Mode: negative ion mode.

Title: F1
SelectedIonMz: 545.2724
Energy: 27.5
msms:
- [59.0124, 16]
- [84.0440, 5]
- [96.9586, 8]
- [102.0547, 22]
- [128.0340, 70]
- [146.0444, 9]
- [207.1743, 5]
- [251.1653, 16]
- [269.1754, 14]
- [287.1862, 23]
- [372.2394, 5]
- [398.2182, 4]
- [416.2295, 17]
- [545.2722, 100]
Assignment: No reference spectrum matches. Formula: undetermined.

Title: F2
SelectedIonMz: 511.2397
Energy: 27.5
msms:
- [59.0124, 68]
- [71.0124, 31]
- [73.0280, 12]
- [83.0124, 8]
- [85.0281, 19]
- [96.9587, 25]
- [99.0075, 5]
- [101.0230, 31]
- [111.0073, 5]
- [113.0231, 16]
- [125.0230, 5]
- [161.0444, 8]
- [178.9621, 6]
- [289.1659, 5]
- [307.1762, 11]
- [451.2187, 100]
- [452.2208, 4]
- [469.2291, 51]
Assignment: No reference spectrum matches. Formula: undetermined. Neutral losses: C2H2O to 469.2291, C2H4O2 to 451.2187.

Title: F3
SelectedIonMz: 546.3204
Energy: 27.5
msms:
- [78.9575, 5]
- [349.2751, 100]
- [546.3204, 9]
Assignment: Likely formula C27H50NO8P ([M-H]-, ion C27H49NO8P-). Confidence 0.97.
Possible structures for C27H50NO8P [M-H]- (probability): CCCCCc1oc(CCCCCCCCCCC(=O)OCC(O)COP(=O)(O)OCCN)c(C)c1C (in silico): 0.09; CCCCCc1oc(CCCCCCCCCCC(=O)OC(CO)COP(=O)(O)OCCN)c(C)c1C (in silico): 0.04; not listed: 0.87
Annotated peaks: 349.2751: C22H37O3-; 546.3204: C27H49NO8P- precursor

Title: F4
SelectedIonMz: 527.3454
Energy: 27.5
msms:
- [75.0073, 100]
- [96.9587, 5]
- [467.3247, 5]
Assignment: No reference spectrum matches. Tentative formulas, best first: C26H47N4O7- (76% of fragment height).

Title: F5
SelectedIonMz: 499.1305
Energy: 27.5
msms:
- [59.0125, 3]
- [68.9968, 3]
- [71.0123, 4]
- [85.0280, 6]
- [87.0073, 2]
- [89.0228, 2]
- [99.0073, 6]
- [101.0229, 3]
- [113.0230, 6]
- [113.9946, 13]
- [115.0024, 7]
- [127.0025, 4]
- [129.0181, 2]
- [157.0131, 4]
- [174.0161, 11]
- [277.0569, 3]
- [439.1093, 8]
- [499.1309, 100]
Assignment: Composition C18H27O16-; not identified further.

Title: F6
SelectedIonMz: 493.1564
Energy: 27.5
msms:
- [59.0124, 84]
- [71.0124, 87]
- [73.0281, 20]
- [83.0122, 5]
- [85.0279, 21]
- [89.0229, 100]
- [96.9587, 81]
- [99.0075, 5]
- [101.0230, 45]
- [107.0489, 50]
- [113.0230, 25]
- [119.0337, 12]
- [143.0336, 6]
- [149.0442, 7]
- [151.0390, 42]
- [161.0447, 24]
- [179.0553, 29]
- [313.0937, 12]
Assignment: Composition C20H29O14-; not identified further.

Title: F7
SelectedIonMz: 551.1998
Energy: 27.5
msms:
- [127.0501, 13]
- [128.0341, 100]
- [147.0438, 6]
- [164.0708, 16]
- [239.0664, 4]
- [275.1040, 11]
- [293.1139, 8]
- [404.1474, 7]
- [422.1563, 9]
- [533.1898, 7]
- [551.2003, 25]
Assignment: Likely formula C24H32N4O11 ([M-H]-, ion C24H31N4O11-). Confidence 0.75.
Annotated peaks: 164.0708: C7H8N4O-•; 275.1040: C14H15N2O4-; 404.1474: C19H22N3O7-; 533.1898: C24H29N4O10-; 551.2003: C24H31N4O11- precursor

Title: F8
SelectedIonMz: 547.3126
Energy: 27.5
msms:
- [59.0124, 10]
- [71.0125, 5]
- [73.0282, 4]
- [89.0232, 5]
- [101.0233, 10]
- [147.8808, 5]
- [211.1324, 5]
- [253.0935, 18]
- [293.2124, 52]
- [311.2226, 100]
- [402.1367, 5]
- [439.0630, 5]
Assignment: Likely formula C27H48O11 ([M-H]-, ion C27H47O11-). Confidence 0.84.
Annotated peaks: 253.0935: C9H17O8-; 293.2124: C18H29O3-; 311.2226: C18H31O4-

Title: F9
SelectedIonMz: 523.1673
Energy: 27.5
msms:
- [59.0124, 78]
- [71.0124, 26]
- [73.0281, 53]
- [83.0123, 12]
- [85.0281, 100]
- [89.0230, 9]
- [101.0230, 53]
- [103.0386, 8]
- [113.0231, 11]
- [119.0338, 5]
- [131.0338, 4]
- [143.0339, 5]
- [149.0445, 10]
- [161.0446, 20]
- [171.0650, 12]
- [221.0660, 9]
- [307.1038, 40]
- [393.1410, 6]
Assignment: Likely formula C21H32O15 ([M-H]-, ion C21H31O15-).

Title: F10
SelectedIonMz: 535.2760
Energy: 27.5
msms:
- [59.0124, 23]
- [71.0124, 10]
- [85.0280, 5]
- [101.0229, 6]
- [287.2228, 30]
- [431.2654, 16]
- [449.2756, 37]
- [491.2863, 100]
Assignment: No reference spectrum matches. Formula: undetermined. Neutral losses: CO2 to 491.2863, C3H2O3 to 449.2756.

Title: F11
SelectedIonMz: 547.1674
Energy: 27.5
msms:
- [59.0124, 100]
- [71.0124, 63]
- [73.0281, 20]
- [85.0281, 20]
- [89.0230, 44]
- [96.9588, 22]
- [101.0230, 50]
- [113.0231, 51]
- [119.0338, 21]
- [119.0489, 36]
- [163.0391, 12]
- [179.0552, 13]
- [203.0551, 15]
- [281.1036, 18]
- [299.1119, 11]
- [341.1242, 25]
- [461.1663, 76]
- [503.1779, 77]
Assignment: Likely formula C23H32O15 ([M-H]-, ion C23H31O15-).

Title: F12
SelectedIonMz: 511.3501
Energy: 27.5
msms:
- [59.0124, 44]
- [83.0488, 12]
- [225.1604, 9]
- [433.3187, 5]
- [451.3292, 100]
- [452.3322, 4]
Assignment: Tentative composition C26H47N4O6-. Confidence 0.85.
Annotated peaks: 225.1604: C12H21N2O2-; 433.3187: C24H41N4O3-; 451.3292: C24H43N4O4-

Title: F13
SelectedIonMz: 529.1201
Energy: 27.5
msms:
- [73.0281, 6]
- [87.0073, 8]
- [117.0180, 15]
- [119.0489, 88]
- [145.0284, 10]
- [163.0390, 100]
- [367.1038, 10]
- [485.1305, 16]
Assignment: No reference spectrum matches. Formula: undetermined. Neutral losses: CO2 to 485.1305.

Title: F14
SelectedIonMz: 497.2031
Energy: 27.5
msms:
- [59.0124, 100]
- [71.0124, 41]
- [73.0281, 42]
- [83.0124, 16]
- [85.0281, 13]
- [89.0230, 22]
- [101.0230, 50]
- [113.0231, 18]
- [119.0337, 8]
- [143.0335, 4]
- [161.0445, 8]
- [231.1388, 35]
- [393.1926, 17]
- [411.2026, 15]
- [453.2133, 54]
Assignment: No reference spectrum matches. Formula: undetermined. Neutral losses: CO2 to 453.2133, C3H2O3 to 411.2026.

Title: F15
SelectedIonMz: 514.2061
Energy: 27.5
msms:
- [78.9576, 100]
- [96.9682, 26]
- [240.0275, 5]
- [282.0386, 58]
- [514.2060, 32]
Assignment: Likely formula C20H38NO12P ([M-H]-, ion C20H37NO12P-).

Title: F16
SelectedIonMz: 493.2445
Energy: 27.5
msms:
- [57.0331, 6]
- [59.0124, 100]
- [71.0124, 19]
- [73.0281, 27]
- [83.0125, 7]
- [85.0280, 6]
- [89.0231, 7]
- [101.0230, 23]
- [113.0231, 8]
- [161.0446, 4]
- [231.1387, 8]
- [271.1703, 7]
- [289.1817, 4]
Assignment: Likely formula C26H38O9 ([M-H]-, ion C26H37O9-).

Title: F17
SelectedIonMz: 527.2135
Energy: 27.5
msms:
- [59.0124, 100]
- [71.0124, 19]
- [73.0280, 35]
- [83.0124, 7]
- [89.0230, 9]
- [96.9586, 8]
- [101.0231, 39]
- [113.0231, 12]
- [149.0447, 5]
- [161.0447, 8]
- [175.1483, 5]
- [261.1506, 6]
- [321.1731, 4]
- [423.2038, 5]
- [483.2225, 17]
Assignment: Likely formula C25H36O12 ([M-H]-, ion C25H35O12-).

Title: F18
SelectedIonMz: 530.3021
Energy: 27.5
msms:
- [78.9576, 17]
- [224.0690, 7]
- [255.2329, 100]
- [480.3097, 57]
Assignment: Probably LPC 16:0, C24H50NO7P, as [M+Cl]-. Confidence 0.85.
Annotated peaks: 255.2329: C16H31O2-

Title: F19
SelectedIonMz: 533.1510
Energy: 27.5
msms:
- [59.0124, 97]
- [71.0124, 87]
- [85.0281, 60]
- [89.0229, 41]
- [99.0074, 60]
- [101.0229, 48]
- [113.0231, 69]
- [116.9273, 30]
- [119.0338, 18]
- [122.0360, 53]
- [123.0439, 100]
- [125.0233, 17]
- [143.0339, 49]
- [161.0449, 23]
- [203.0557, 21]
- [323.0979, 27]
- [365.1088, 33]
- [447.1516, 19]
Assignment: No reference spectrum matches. Formula: undetermined. Neutral losses: C3H2O3 to 447.1516. By mass alone: 122.0360 C5H4N3O-.

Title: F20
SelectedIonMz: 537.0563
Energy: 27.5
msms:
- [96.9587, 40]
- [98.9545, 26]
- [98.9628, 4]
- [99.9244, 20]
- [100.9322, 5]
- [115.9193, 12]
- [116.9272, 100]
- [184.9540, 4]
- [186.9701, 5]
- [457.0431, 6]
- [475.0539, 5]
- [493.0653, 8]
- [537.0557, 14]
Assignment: Likely inorganic or metal-containing ion. Confidence 0.65.

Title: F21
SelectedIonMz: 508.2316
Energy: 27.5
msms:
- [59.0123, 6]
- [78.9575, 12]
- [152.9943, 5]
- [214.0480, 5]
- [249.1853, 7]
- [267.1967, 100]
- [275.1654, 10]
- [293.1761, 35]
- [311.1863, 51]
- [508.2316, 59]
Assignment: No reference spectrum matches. Formula: undetermined.

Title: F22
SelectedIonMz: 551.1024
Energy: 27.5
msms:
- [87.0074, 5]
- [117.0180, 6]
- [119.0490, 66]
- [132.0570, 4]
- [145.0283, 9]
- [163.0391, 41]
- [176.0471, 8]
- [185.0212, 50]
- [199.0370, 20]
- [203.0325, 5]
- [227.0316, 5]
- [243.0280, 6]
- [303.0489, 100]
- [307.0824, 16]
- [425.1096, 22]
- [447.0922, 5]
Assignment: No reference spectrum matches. Tentative formulas, best first: C18H24N4O14P- (100% of fragment height).

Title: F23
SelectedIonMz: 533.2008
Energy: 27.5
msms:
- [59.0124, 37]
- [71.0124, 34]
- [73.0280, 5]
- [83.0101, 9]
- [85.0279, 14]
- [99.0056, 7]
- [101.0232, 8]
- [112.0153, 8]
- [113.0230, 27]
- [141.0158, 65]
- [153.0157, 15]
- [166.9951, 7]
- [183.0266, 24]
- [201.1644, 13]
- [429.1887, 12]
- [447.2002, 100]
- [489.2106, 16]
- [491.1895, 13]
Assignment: Tentative composition C27H33O11-. The call may need more than this one scan.

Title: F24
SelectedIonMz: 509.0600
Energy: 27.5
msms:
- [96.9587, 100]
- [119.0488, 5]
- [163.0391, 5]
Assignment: Likely inorganic or metal-containing ion. Confidence 0.80.

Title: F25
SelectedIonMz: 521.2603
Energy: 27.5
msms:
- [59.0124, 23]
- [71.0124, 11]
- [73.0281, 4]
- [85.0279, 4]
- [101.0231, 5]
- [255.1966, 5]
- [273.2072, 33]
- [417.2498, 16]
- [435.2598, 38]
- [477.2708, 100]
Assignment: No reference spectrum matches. Formula: undetermined. Neutral losses: CO2 to 477.2708, C3H2O3 to 435.2598.

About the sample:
Source given for the study: Physcomitrium patens
MS platform: Q Exactive
Project: Reference metabolome of Physcomitrium patens, several tissues, redundant spectra removed
